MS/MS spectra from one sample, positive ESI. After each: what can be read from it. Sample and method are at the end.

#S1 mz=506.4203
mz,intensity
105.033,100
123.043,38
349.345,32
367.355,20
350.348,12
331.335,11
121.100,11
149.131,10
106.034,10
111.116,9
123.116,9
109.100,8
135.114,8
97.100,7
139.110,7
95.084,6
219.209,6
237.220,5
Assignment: Best ion formula, uncertain: C31H56NO4+. Elutes at 589 s.
Peaks: 95.084 C7H11+; 97.100 C7H13+; 105.033 C7H5O+; 109.100 C8H13+; 111.116 C8H15+; 121.100 C9H13+; 123.043 C7H7O2+; 123.116 C9H15+; 135.114 C10H15+; 139.110 C9H15O+; 149.131 C11H17+; 219.209 C16H27+; 237.220 C16H29O+; 331.335 C24H43+; 349.345 C24H45O+; 367.355 C24H47O2+

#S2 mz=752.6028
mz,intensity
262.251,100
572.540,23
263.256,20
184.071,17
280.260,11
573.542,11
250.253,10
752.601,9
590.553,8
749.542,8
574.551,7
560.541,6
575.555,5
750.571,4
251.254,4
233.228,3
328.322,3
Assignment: Tentatively the lipid HexCer 38:3;O2 (C44H81NO8, [M+H]+). Elutes at 662 s.
Peaks: 250.253 C17H32N+; 262.251 C18H32N+; 280.260 C18H34NO+; 560.541 C37H70NO2+; 572.540 C38H70NO2+; 574.551 C38H72NO2+; 575.555 C42H71+; 590.553 C38H72NO3+; 752.601 precursor

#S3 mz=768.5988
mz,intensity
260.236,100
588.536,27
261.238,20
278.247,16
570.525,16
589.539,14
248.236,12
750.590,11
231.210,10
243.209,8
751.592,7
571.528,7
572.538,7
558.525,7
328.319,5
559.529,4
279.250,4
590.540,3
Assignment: Tentatively the lipid HexCer 38:3;O3 (C44H81NO9, [M+H]+). Elutes at 637 s.
Peaks: 231.210 C17H27+; 243.209 C18H27+; 248.236 C17H30N+; 260.236 C18H30N+; 278.247 C18H32NO+; 328.319 C20H42NO2+; 558.525 C37H68NO2+; 570.525 C38H68NO2+; 572.538 C38H70NO2+; 588.536 C38H70NO3+; 750.590 C44H80NO8+ (loss of H2O)

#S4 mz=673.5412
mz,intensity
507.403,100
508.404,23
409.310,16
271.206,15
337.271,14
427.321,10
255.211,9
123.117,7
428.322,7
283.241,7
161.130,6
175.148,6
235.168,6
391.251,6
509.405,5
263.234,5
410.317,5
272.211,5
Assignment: Best ion formula, uncertain: C42H73O6+. Elutes at 650 s.
Peaks: 123.117 C9H15+; 161.130 C12H17+; 175.148 C13H19+; 235.168 C15H23O2+; 255.211 C19H27+; 263.234 C18H31O+; 271.206 C19H27O+; 283.241 C21H31+; 337.271 C21H37O3+; 427.321 C28H43O3+; 507.403 C31H55O5+

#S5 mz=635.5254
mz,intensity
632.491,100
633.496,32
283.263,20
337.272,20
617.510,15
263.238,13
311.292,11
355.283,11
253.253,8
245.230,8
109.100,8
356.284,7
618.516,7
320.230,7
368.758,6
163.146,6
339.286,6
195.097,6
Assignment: Composition C39H71O6+; not identified further. Some main peaks are unassigned, so the spectrum may be mixed. Elutes at 667 s.

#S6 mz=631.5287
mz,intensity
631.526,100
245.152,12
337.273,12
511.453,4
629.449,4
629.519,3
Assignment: Best ion formula, uncertain: C38H72NaO5+. Another ion of the same compound would help confirm this. Elutes at 697 s.
Peaks: 337.273 C21H37O3+; 511.453 C35H59O2+

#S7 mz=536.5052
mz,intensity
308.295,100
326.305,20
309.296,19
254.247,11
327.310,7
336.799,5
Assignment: C34H66NO3+; most likely C34H65NO3 as [M+H]+. No structure assigned. Elutes at 703 s.
Possible structures for C34H65NO3 [M+H]+ (probability): CCCCCCCCC=CCCCCCCCC(=O)NCCOC(=O)CCCCCCCCCCCCC (in silico): 0.12; 2-(tetradecanoylamino)ethyl octadec-9-enoate, CCCCCCCCC=CCCCCCCCC(=O)OCCNC(=O)CCCCCCCCCCCCC: 0.07; something else: 0.81
Peaks: 254.247 C16H32NO+; 308.295 C20H38NO+; 326.305 C20H40NO2+

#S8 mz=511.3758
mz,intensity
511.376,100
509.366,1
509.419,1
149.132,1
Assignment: Best ion formula, uncertain: C31H52NaO4+. Another ion of the same compound would help confirm this. Elutes at 583 s.

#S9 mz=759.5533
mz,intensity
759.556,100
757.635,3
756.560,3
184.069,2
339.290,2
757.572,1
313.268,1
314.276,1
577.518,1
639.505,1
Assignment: Best ion formula, uncertain: C42H80O9P+. Elutes at 695 s.

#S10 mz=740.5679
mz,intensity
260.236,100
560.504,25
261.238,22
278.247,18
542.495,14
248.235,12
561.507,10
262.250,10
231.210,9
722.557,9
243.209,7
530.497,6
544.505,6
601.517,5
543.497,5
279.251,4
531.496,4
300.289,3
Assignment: Tentatively the lipid HexCer 36:3;O3 (C42H77NO9, [M+H]+). Elutes at 605 s.
Peaks: 231.210 C17H27+; 243.209 C18H27+; 248.235 C17H30N+; 260.236 C18H30N+; 262.250 C18H32N+; 278.247 C18H32NO+; 542.495 C36H64NO2+; 544.505 C36H66NO2+; 560.504 C36H66NO3+; 601.517 C39H69O4+; 722.557 C42H76NO8+ (loss of H2O)

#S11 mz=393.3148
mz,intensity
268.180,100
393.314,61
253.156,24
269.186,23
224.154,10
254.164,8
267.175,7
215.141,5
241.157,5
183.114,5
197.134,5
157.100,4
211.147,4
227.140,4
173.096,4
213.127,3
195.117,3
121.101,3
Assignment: Best ion formula, uncertain: C28H41O+. The call may need more than this one scan. Elutes at 623 s.
Possible structures for C28H40O [M+H]+ (probability): Ergosta-4,6,8(14),22-tetraen-3-one, CC(C)C(C)C=CC(C)C1CCC2=C3C=CC4=CC(=O)CCC4(C)C3CCC21C: 0.22; something else: 0.78
Peaks: 183.114 C14H15+; 215.141 C15H19O+; 241.157 C17H21O+; 253.156 C18H21O+; 267.175 C19H23O+; 393.314 precursor

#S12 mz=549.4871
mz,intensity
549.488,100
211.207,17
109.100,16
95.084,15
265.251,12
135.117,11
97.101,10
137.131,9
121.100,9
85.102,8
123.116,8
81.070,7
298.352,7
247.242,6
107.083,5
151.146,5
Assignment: Best ion formula, uncertain: C35H65O4+. Elutes at 715 s.
Peaks: 81.070 C6H9+; 85.102 C6H13+; 95.084 C7H11+; 97.101 C7H13+; 109.100 C8H13+; 121.100 C9H13+; 123.116 C9H15+; 135.117 C10H15+; 137.131 C10H17+; 151.146 C11H19+; 247.242 C18H31+; 265.251 C18H33O+; 549.488 precursor

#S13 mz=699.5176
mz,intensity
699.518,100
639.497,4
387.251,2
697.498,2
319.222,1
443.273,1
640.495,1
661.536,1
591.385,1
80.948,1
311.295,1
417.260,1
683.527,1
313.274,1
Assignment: Candidate ion formulas, none certain: C41H72NaO7+ 0.16; C43H71O7+ 0.16. Losses from the precursor: C2H4O2 to 639.497. Elutes at 698 s.

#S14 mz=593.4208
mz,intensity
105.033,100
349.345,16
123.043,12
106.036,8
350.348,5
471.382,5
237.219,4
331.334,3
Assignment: Candidate ion formulas, none certain: C38H57O5+ 0.35. Elutes at 653 s.

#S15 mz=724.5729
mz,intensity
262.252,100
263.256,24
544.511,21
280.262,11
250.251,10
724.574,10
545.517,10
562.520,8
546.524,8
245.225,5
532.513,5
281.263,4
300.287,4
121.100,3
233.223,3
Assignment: Tentatively the lipid HexCer 36:3;O2 (C42H77NO8, [M+H]+). Elutes at 627 s.
Peaks: 245.225 C18H29+; 250.251 C17H32N+; 262.252 C18H32N+; 280.262 C18H34NO+; 300.287 C18H38NO2+; 544.511 C36H66NO2+; 546.524 C36H68NO2+; 562.520 C36H68NO3+; 724.574 precursor

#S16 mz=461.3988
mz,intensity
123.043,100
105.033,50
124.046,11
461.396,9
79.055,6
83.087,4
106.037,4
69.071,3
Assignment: Best ion formula, uncertain: C30H53O3+. Elutes at 664 s.
Peaks: 79.055 C6H7+; 105.033 C7H5O+; 123.043 C7H7O2+; 461.396 precursor

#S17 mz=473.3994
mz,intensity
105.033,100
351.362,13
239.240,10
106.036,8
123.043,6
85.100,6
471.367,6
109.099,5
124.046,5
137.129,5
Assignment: Candidate ion formulas, none certain: C31H53O3+ 0.70. Top candidate: [M+H]+ of C31H52O3. Under C31H53O3+: fragment formulas: 351.362 C24H47O+, 123.043 C7H7O2+, 109.099 C8H13+, 105.033 C7H5O+, 85.100 C6H13+. Elutes at 672 s.

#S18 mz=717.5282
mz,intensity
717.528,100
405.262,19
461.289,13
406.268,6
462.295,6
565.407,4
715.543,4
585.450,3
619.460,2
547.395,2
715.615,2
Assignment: Candidate ion formulas, none certain: C43H73O8+ 0.22. Elutes at 663 s.

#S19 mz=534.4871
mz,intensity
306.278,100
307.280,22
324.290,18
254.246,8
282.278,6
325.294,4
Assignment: C34H64NO3+; most likely C34H63NO3 as [M+H]+. No structure assigned. Class: Fatty Acyls. Elutes at 674 s.
Possible structures for C34H63NO3 [M+H]+ (probability): CCCCCC=CCC=CCCCCCCCC(=O)NCCOC(=O)CCCCCCCCCCCCC (in silico): 0.17; CCCCCC=CCC=CCCCCCCCC(=O)OCCNC(=O)CCCCCCCCCCCCC (in silico): 0.03; something else: 0.80
Peaks: 254.246 C16H32NO+; 282.278 C18H36NO+; 306.278 C20H36NO+; 324.290 C20H38NO2+

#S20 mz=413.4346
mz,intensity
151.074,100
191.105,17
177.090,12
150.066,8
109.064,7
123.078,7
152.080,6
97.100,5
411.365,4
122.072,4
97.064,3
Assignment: Candidate ion formulas, none certain: C27H57O2+ 0.72. Top candidate: [M+H]+ of C27H56O2. Elutes at 651 s.

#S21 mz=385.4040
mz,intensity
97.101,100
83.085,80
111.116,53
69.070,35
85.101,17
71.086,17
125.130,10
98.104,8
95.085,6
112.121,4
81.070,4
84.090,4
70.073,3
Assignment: Candidate ion formulas, none certain: C25H53O2+ 0.77. Top candidate: [M+H]+ of C25H52O2. Under C25H53O2+: assigned ions: 125.130 C9H17+, 111.116 C8H15+, 97.101 C7H13+, 95.085 C7H11+, 85.101 C6H13+, 83.085 C6H11+, 71.086 C5H11+, 69.070 C5H9+. Elutes at 613 s.

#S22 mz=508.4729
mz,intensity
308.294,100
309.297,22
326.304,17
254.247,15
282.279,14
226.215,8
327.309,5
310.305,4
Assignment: Candidate ion formulas, none certain: C32H62NO3+ 0.73. Under C32H62NO3+: fragment formulas: 326.304 C20H40NO2+, 308.294 C20H38NO+, 282.279 C18H36NO+, 254.247 C16H32NO+, 226.215 C14H28NO+. Elutes at 669 s.

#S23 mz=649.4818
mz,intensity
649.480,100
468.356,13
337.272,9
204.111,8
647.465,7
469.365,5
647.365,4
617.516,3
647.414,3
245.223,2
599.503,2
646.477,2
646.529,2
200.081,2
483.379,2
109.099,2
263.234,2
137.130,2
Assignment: Candidate ion formulas, none certain: C42H65O5+ 0.14. Elutes at 664 s.

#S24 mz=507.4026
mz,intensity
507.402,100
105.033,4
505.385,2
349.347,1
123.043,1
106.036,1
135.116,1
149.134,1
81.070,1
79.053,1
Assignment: Best ion formula, uncertain: C31H55O5+. Another ion of the same compound would help confirm this. Elutes at 591 s.
Peaks: 79.053 C6H7+; 81.070 C6H9+; 105.033 C7H5O+; 123.043 C7H7O2+; 135.116 C10H15+; 349.347 C24H45O+; 507.402 precursor

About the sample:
Source given for the study: food metagenome
Acquired on: maXis
Preparation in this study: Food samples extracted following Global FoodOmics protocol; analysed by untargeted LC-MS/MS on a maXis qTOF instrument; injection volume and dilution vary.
Material: husk of betel nut
Method: dilution 1x
Title: GFOP - subsets - Qemistree
